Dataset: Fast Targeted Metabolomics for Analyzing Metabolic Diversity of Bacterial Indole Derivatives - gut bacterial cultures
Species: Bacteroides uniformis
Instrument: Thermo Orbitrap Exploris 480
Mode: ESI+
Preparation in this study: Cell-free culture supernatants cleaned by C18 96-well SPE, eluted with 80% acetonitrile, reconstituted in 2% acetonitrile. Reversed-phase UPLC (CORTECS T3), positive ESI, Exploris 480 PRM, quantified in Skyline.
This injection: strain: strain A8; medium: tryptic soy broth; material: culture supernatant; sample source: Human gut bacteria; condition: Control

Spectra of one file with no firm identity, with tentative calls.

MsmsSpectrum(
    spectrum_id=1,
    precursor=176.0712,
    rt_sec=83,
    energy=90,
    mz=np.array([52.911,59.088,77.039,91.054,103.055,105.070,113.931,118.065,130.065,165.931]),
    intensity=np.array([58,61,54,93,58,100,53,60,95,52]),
    ion=["","","C6H5+","C7H7+","C8H7+","C8H9+","","C8H8N+","C9H8N+",""]
)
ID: C10H10NO2+; most likely C10H9NO2 as [M+H]+. No structure assigned. (p = 0.84).
Possible structures for C10H9NO2 [M+H]+ (probability): Indole-3-acetic acid, O=C(O)Cc1c[nH]c2ccccc12 0.15 | none of these 0.85

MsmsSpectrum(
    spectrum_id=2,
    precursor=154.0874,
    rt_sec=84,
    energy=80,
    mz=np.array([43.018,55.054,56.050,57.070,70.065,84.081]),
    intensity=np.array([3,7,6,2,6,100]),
    ion=["","C4H7+","C3H6N+","","C4H8N+","C5H10N+"]
)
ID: Ion formula C8H12NO2+; adduct and structure open. (p = 0.92).
Possible structures for C8H13NO3 [M+H-H2O]+ (probability): 1-acetylpiperidine-2-carboxylic acid, CC(=O)N1CCCCC1C(=O)O 0.21 | none of these 0.79

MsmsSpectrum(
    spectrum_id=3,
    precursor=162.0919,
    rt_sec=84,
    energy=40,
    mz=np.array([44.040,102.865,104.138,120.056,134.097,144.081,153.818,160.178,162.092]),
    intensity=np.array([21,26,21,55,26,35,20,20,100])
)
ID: Ion formula probably C10H12NO+. A better scan would help confirm this.

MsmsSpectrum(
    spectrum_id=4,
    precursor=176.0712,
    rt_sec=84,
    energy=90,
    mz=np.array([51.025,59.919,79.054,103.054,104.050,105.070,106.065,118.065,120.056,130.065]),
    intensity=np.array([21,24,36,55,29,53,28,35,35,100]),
    ion=["","","C6H7+","C8H7+","C7H6N+","C8H9+","C7H8N+","C8H8N+","","C9H8N+"]
)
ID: C10H10NO2+; most likely C10H9NO2 as [M+H]+. No structure assigned. (p = 0.83)

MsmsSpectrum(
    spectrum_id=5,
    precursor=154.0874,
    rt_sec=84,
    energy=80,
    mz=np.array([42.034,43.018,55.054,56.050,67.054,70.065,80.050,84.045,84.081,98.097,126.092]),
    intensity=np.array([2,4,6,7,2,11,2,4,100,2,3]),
    ion=["","C2H3O+","C4H7+","C3H6N+","","C4H8N+","","","C5H10N+","",""]
)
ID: C8H12NO2+; most likely C8H11NO2 as [M+H]+. No structure assigned. (p = 0.77)

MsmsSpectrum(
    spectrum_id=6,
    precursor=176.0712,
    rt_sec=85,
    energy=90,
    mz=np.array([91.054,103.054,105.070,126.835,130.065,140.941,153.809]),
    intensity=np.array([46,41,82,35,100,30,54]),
    ion=["C7H7+","C8H7+","C8H9+","","C9H8N+","",""]
)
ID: C10H10NO2+; most likely C10H9NO2 as [M+H]+. No structure assigned. (p = 0.86).
Possible structures for C10H9NO2 [M+H]+ (probability): Indole-3-acetic acid, O=C(O)Cc1c[nH]c2ccccc12 0.15 | none of these 0.85

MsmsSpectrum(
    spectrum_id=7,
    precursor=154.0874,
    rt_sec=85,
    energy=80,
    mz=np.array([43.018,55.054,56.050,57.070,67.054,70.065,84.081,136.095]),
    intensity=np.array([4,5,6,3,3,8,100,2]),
    ion=["C2H3O+","C4H7+","C3H6N+","","","C4H8N+","C5H10N+",""]
)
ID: Ion formula C8H12NO2+; adduct and structure open. (p = 0.92).
Possible structures for C8H13NO3 [M+H-H2O]+ (probability): 1-acetylpiperidine-2-carboxylic acid, CC(=O)N1CCCCC1C(=O)O 0.21 | none of these 0.79

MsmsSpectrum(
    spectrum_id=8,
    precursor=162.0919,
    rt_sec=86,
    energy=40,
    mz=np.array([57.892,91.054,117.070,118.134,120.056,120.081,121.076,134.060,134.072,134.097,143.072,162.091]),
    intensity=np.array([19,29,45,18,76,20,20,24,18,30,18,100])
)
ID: C10H12NO+; most likely C10H11NO as [M+H]+. No structure assigned.

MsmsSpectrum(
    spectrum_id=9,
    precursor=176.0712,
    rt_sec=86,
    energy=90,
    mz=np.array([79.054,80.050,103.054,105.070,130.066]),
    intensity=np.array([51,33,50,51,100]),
    ion=["C6H7+","C5H6N+","C8H7+","C8H9+","C9H8N+"]
)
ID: C10H10NO2+; most likely C10H9NO2 as [M+H]+. No structure assigned. (p = 0.89)

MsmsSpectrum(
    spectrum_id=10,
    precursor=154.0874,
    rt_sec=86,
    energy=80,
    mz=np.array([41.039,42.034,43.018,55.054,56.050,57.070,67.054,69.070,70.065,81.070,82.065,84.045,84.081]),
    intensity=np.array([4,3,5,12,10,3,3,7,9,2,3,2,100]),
    ion=["","","C2H3O+","C4H7+","C3H6N+","","","C5H9+","C4H8N+","","","","C5H10N+"]
)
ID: Ion formula C8H12NO2+; adduct and structure open. (p = 0.92).
Possible structures for C8H13NO3 [M+H-H2O]+ (probability): 1-acetylpiperidine-2-carboxylic acid, CC(=O)N1CCCCC1C(=O)O 0.21 | none of these 0.79

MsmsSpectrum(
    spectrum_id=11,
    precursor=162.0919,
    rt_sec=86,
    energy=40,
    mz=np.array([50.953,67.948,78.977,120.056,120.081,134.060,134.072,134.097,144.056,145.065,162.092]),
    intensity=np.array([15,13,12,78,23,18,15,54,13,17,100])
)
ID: C10H12NO+; most likely C10H11NO as [M+H]+. No structure assigned.

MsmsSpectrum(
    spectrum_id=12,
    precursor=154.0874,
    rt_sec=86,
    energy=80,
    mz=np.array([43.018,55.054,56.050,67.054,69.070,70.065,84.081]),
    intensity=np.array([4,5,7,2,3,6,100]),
    ion=["","C4H7+","C3H6N+","","","C4H8N+","C5H10N+"]
)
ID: Ion formula C8H12NO2+; adduct and structure open. (p = 0.92).
Possible structures for C8H13NO3 [M+H-H2O]+ (probability): 1-acetylpiperidine-2-carboxylic acid, CC(=O)N1CCCCC1C(=O)O 0.21 | none of these 0.79

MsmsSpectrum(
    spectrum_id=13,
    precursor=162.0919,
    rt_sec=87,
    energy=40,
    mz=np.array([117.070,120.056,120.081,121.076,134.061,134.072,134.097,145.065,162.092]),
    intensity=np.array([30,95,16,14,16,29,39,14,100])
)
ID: C10H12NO+; most likely C10H11NO as [M+H]+. No structure assigned.

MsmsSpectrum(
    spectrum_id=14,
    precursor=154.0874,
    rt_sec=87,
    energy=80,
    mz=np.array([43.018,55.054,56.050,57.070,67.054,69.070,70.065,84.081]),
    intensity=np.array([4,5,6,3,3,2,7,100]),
    ion=["","C4H7+","C3H6N+","","","","C4H8N+","C5H10N+"]
)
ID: Ion formula C8H12NO2+; adduct and structure open. (p = 0.92).
Possible structures for C8H13NO3 [M+H-H2O]+ (probability): 1-acetylpiperidine-2-carboxylic acid, CC(=O)N1CCCCC1C(=O)O 0.21 | none of these 0.79

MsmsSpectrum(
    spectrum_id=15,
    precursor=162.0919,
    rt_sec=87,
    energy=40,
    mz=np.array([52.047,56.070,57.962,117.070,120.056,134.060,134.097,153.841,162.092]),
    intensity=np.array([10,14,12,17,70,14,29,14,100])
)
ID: Ion formula probably C10H12NO+. A better scan would help confirm this.
